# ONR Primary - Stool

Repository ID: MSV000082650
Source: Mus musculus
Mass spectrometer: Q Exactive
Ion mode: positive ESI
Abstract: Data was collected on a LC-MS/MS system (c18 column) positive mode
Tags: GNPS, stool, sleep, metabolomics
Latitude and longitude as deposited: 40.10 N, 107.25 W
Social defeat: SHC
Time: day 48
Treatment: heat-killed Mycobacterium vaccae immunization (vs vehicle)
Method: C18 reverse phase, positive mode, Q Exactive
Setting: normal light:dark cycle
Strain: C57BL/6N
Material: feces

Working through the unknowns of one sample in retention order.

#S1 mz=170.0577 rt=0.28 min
strong (>30%): 170.0577 [C6H13KNO2+ precursor]
medium (5-30%): 82.9895 [C2H4KO+ loss of C4H9NO] 110.9842 [C3H4KO2+ loss of C3H9N] 125.0709
weak (<5%): 95.0603 96.0682 100.0756 [C5H10NO+ loss of CH3KO] 109.0759 124.0869 126.0550 134.0598 152.0706
Result: Tentative composition C6H13KNO2+. This ion alone may not settle the call.

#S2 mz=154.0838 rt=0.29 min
strong (>30%): 67.0158 [C2H4NaO+ loss of C4H9NO] 154.0839 [C6H13NNaO2+ precursor]
medium (5-30%): 95.0604
weak (<5%): 95.0103 [C3H4NaO2+ loss of C3H9N] 112.0869 131.0189 136.0482 136.0869
Result: Likely formula C6H13NO2 ([M+Na]+, ion C6H13NNaO2+). This scan alone may not settle the call.
Possible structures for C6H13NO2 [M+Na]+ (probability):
  Leucine, CC(C)CC(N)C(=O)O: 0.17
  Alanine betaine, CC(C(=O)[O-])[N+](C)(C)C: 0.07
  none of these: 0.76

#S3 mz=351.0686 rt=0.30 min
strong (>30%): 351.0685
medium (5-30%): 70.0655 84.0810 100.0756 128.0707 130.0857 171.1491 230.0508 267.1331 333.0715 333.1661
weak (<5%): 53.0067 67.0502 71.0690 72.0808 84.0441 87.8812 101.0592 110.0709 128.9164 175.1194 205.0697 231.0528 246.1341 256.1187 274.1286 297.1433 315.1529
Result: By mass alone: 128.0707 C6H10NO2+, 110.0709 C5H8N3+, 100.0756 C5H10NO+, 84.0810 C5H10N+, 84.0441 C4H6NO+, 72.0808 C4H10N+, 70.0655 C4H8N+. Possible markers: 110.0709 (histidine immonium), 84.0810 (lysine or pipecolate immonium), 84.0441 (glutamate or glutamine fragment).

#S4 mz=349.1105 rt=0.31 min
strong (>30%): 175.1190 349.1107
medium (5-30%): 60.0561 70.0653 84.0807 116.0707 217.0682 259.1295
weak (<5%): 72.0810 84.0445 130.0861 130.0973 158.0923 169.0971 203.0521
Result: Mass differences fit C5H8O4 to 217.0682. By mass alone: 169.0971 C8H13N2O2+, 158.0923 C6H12N3O2+, 130.0973 C5H12N3O+, 130.0861 C6H12NO2+, 116.0707 C5H10NO2+, 84.0807 C5H10N+, 72.0810 C4H10N+, 70.0653 C4H8N+. Possible markers: 84.0807 (lysine or pipecolate immonium), 70.0653 (proline immonium).

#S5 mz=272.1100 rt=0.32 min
strong (>30%): 182.0791 [C7H13NNaO3+ loss of C3H6O3] 272.1111 [C10H19NNaO6+ precursor]
medium (5-30%): 70.0654 [C4H8N+] 84.0809 [C5H10N+] 87.0440 [C4H7O2+] 110.0711 113.0206 [C3H6NaO3+] 114.0662 116.0706 [C5H10NO2+] 126.0549 [C6H8NO2+] 128.0708 [C6H10NO2+] 140.0683 [C5H11NNaO2+] 158.0560 208.0958 210.0874 224.0918 226.0810 226.1192 236.0895 254.1007 [C10H17NNaO5+ loss of H2O]
weak (<5%): 72.0809 [C4H10N+] 110.0597 [C6H8NO+] 130.0857 [C6H12NO2+] 155.0807 156.0765 213.1221 226.1540 255.1036
Result: Likely formula C10H19NO6 ([M+Na]+, ion C10H19NNaO6+). This scan alone may not settle the call.

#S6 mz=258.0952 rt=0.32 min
strong (>30%): 84.0808 [C5H10N+] 213.1232 258.0938 [C9H17NNaO6+ precursor]
medium (5-30%): 70.0654 [C4H8N+] 84.0444 [C4H6NO+] 104.1070 [C5H14NO+] 126.1026 171.0628 [C6H12NaO4+ loss of C3H5NO2] 195.1125
weak (<5%): 72.0808 81.0334 [C5H5O+] 83.0607 95.0602 96.0441 [C5H6NO+] 102.0546 114.0663 129.1017 130.0492 [C5H8NO3+] 155.0811 167.1174 169.0963 170.0805 [C8H12NO3+ loss of CH5NaO3] 194.0806 199.1073 210.0753 212.1042 222.0751 240.0851 [C9H15NNaO5+ loss of H2O]
Result: Tentative composition C9H17NNaO6+. This ion alone may not settle the call.

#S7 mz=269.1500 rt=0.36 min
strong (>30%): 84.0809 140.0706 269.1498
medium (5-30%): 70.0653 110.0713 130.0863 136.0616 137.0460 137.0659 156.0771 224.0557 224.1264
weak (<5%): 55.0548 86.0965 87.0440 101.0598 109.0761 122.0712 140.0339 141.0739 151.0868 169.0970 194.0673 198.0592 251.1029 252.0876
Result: By mass alone: 140.0706 C7H10NO2+, 130.0863 C6H12NO2+, 110.0713 C5H8N3+, 84.0809 C5H10N+, 70.0653 C4H8N+. Possible markers: 110.0713 (histidine immonium), 84.0809 (lysine or pipecolate immonium). Formula candidates: C13H21N2O4+ (score 0.09, explains 55%).

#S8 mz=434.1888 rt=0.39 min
strong (>30%): 169.0972 [C8H13N2O2+] 201.0692 434.1889 [C17H32N5O4S2+ precursor]
medium (5-30%): 70.0654 [C4H8N+] 72.0811 [C4H10N+] 112.0393 [C5H6NO2+] 112.1121 [C7H14N+] 127.0865 [C6H11N2O+] 183.1127 [C9H15N2O2+] 240.1706 [C12H22N3O2+] 257.1969 [C12H25N4O2+] 272.1419 [C12H22N3O2S+] 306.1299 [C12H24N3O2S2+] 323.1566 [C12H27N4O2S2+] 416.1788 [C17H30N5O3S2+ loss of H2O]
weak (<5%): 84.0809 [C5H10N+] 110.0965 [C7H12N+] 129.1385 [C7H17N2+] 151.0863 [C8H11N2O+] 159.0587 [C6H11N2OS+] 198.1592 [C10H20N3O+] 235.0568 266.0995 [C9H20N3O2S2+] 289.1684 [C12H25N4O2S+] 304.1147 [C12H22N3O2S2+] 374.1665 [C15H28N5O2S2+ loss of C2H4O2] 392.1801 417.1651
Result: Likely formula C17H31N5O4S2 ([M+H]+, ion C17H32N5O4S2+). Likely class: Carboxylic acids and derivatives.

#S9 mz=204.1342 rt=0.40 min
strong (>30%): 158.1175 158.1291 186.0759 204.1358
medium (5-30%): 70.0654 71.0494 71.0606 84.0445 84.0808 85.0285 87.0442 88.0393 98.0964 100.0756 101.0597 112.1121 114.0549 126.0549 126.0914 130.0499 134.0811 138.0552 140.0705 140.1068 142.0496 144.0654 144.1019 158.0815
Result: Mass differences fit CH2O2 to 158.1291. By mass alone: 158.1175 C8H16NO2+, 158.0815 C7H12NO3+, 144.1019 C7H14NO2+, 144.0654 C6H10NO3+, 134.0811 C5H12NO3+, 130.0499 C5H8NO3+, 126.0914 C7H12NO+, 114.0549 C5H8NO2+, 112.1121 C7H14N+, 101.0597 C5H9O2+, 100.0756 C5H10NO+, 98.0964 C6H12N+, 88.0393 C3H6NO2+, 87.0442 C4H7O2+, 85.0285 C4H5O2+, 84.0808 C5H10N+, 84.0445 C4H6NO+, 71.0606 C3H7N2+, 71.0494 C4H7O+, 70.0654 C4H8N+. Possible markers: 84.0445 (glutamate or glutamine fragment).

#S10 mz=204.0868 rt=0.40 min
strong (>30%): 144.1019 158.1175 158.1291 186.0759 [C8H12NO4+ loss of H2O]
medium (5-30%): 70.0654 [C4H8N+] 71.0494 [C4H7O+] 71.0606 84.0445 [C4H6NO+] 84.0809 [C5H10N+] 85.0285 [C4H5O2+] 87.0441 [C4H7O2+] 88.0393 [C3H6NO2+] 98.0964 [C6H12N+] 100.0757 [C5H10NO+] 101.0597 [C5H9O2+] 112.1120 114.0549 [C5H8NO2+ loss of C3H6O3] 116.0707 [C5H10NO2+ loss of C3H4O3] 126.0550 [C6H8NO2+ loss of C2H6O3] 126.0911 [C7H12NO+ loss of CH2O4] 130.0501 [C5H8NO3+ loss of C3H6O2] 134.0811 [C5H12NO3+ loss of C3H2O2] 140.0706 [C7H10NO2+ loss of CH2O2 + H2O] 140.1069 142.0499 [C6H8NO3+ loss of C2H6O2] 144.0657 [C6H10NO3+ loss of C2H4O2] 158.0816 [C7H12NO3+ loss of CH2O2] 204.0865 [C8H14NO5+ precursor]
Result: Likely formula C8H13NO5 ([M+H]+, ion C8H14NO5+).

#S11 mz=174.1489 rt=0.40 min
strong (>30%): 60.0812 [C3H10N+] 128.0705 174.1488 [C9H20NO2+ precursor]
medium (5-30%): 58.0656 [C3H8N+] 59.0734 69.0702 [C5H9+] 70.0654 [C4H8N+] 82.0652 [C5H8N+ loss of C4H12O2]
weak (<5%): 55.0547 [C4H7+] 60.0560 72.0811 73.0650 [C4H9O+] 84.0445 101.0598 114.0551 116.0706 [C5H10NO2+ loss of C4H10] 128.1069 [C7H14NO+ loss of C2H6O] 130.0975 156.1018 157.0610 158.0927
Result: Composition C9H20NO2+; not identified further.

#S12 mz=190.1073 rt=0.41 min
strong (>30%): 84.0809 [C5H10N+] 101.0597 [C5H9O2+ loss of C3H7NO2] 126.0913 [C7H12NO+ loss of CH2O2 + H2O] 130.0862 [C6H12NO2+ loss of C2H4O2] 144.1019 [C7H14NO2+ loss of CH2O2] 144.1383 190.1048
medium (5-30%): 55.0547 [C4H7+] 58.0657 [C3H8N+] 70.0654 [C4H8N+] 71.0495 [C4H7O+] 72.0811 [C4H10N+] 83.0493 [C5H7O+] 85.0649 [C5H9O+] 86.0602 [C4H8NO+] 86.0965 [C5H12N+] 87.0440 [C4H7O2+] 88.0394 [C3H6NO2+] 90.0551 [C3H8NO2+] 98.0967 [C6H12N+ loss of C2H4O4] 100.0757 [C5H10NO+ loss of C3H6O3] 112.0757 [C6H10NO+ loss of C2H6O3] 126.1277 134.0812 [C5H12NO3+ loss of C3H4O] 140.0704 [C7H10NO2+ loss of CH6O2] 144.1134 154.0863 [C8H12NO2+ loss of 2 H2O] 172.0966 [C8H14NO3+ loss of H2O]
Result: Composition C8H16NO4+; not identified further. Likely class: Carboxylic acids and derivatives.

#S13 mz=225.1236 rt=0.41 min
strong (>30%): 125.0709 [C6H9N2O+] 179.0761 225.1225 [C11H17N2O3+ precursor]
medium (5-30%): 55.0548 [C4H7+] 70.0652 [C4H8N+] 81.0334 [C5H5O+] 82.0648 [C5H8N+] 83.0490 [C5H7O+] 84.0446 [C4H6NO+] 84.0810 [C5H10N+] 86.0601 [C4H8NO+] 87.0441 [C4H7O2+] 96.0444 [C5H6NO+] 97.0281 [C5H5O2+] 101.0597 [C5H9O2+] 110.0594 [C6H8NO+] 110.0709 123.0435 [C7H7O2+] 136.0757 [C8H10NO+ loss of C3H7NO2] 178.0728 [C9H10N2O2+•] 179.1170 [C10H15N2O+ loss of CH2O2] 180.0649 [C9H10NO3+ loss of C2H7N] 182.0803 [C9H12NO3+ loss of C2H5N] 183.0642 197.0912 [C9H13N2O3+ loss of C2H4] 207.1118 [C11H15N2O2+ loss of H2O] 208.0598 208.0958 [C11H14NO3+ loss of NH3]
Result: Likely formula C11H16N2O3 ([M+H]+, ion C11H17N2O3+).

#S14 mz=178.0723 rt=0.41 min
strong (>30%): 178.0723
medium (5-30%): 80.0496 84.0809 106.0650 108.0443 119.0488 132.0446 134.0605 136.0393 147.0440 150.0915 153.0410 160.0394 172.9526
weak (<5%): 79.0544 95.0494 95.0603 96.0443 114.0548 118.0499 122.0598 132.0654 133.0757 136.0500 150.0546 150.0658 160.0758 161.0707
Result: Composition C7H8N5O+; not identified further. Possibly formed in the source.

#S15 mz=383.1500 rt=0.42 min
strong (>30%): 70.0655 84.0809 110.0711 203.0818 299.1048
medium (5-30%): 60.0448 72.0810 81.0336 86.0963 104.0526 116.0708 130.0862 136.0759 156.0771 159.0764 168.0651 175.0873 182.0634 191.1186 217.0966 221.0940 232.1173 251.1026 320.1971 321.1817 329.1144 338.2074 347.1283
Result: Mass differences fit 2 H2O to 347.1283. By mass alone: 159.0764 C6H11N2O3+, 136.0759 C8H10NO+, 130.0862 C6H12NO2+, 116.0708 C5H10NO2+, 110.0711 C5H8N3+, 86.0963 C5H12N+, 84.0809 C5H10N+, 81.0336 C5H5O+, 72.0810 C4H10N+, 70.0655 C4H8N+, 60.0448 C2H6NO+. Possible markers: 110.0711 (histidine immonium), 84.0809 (lysine or pipecolate immonium), 70.0655 (proline immonium).

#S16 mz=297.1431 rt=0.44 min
strong (>30%): 84.0809 [C5H10N+] 297.1446 [C14H21N2O5+ precursor]
medium (5-30%): 70.0654 [C4H8N+] 110.0713 130.0862 [C6H12NO2+] 136.0616 136.0756 [C8H10NO+] 152.0575 [C7H8N2O2+•] 167.0814 [C8H11N2O2+] 182.0818 [C9H12NO3+] 197.0910 279.1025
weak (<5%): 72.0811 [C4H10N+] 84.0445 [C4H6NO+] 85.0650 [C5H9O+] 87.0442 [C4H7O2+] 88.0393 [C3H6NO2+] 101.0596 [C5H9O2+] 108.0445 [C6H6NO+] 123.0789 152.0696 [C8H10NO2+] 152.0819 156.0768 163.0865 [C9H11N2O+] 211.1076 [C10H15N2O3+ loss of C4H6O2] 235.1805 251.1380 [C13H19N2O3+ loss of CH2O2] 279.1341 [C14H19N2O4+ loss of H2O]
Result: Tentative composition C14H21N2O5+.

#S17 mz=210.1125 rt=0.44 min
strong (>30%): 101.0597 [C5H9O2+] 110.0600 [C6H8NO+] 164.0819 210.1125 [C11H16NO3+ precursor]
medium (5-30%): 55.0547 [C4H7+] 70.0653 [C4H8N+] 83.0492 [C5H7O+] 84.0443 [C4H6NO+] 84.0808 [C5H10N+] 87.0442 [C4H7O2+] 94.0651 [C6H8N+] 121.0647 [C8H9O+ loss of C3H7NO2] 122.0602 [C7H8NO+ loss of C4H8O2] 123.0915 124.0756 [C7H10NO+ loss of C4H6O2] 136.0753 [C8H10NO+ loss of C3H6O2] 139.0393 [C7H7O3+ loss of C4H9N] 150.0541 [C8H8NO2+ loss of C3H8O] 152.0706 [C8H10NO2+ loss of C3H6O] 164.0702 [C9H10NO2+ loss of C2H6O] 164.1070 [C10H14NO+ loss of CH2O2] 166.0859 182.0810 [C9H12NO3+ loss of C2H4] 192.0656 192.1017 [C11H14NO2+ loss of H2O] 193.0964
weak (<5%): 109.0760 181.0968
Result: Composition C11H16NO3+; not identified further.

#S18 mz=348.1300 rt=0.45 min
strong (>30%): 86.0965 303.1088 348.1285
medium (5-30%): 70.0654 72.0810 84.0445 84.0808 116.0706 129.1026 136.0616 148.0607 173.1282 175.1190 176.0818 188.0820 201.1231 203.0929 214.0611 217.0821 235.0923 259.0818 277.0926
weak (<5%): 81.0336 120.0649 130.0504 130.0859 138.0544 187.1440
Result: Mass differences fit CH3NO to 303.1088. By mass alone: 130.0504 C5H8NO3+, 129.1026 C6H13N2O+, 120.0649 C4H10NO3+, 116.0706 C5H10NO2+, 86.0965 C5H12N+, 84.0808 C5H10N+, 84.0445 C4H6NO+, 81.0336 C5H5O+, 72.0810 C4H10N+, 70.0654 C4H8N+. Possible markers: 86.0965 (leucine or isoleucine immonium), 84.0808 (lysine or pipecolate immonium), 84.0445 (glutamate or glutamine fragment). Formula candidates: C15H18N5O5+ (score 0.38, explains 95%).

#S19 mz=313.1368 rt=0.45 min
strong (>30%): 227.1025 [C10H15N2O4+ loss of C4H6O2] 313.1401 [C14H21N2O6+ precursor]
medium (5-30%): 70.0654 [C4H8N+] 84.0809 [C5H10N+] 87.0440 [C4H7O2+] 110.0712 116.0704 [C5H10NO2+] 130.0862 [C6H12NO2+] 141.0659 [C6H9N2O2+] 152.0566 152.0703 [C8H10NO2+] 170.0926 180.0654 [C9H10NO3+] 223.0432 224.0458 269.1128 [C12H17N2O5+ loss of C2H4O] 295.1297 [C14H19N2O5+ loss of H2O]
weak (<5%): 72.0810 [C4H10N+] 81.0338 [C5H5O+] 82.0654 [C5H8N+] 128.0706 [C6H10NO2+] 151.0864 [C8H11N2O+] 156.0771 166.0860 167.0699 [C9H11O3+] 168.0648 213.1241 251.1061
Result: Tentative composition C14H21N2O6+.
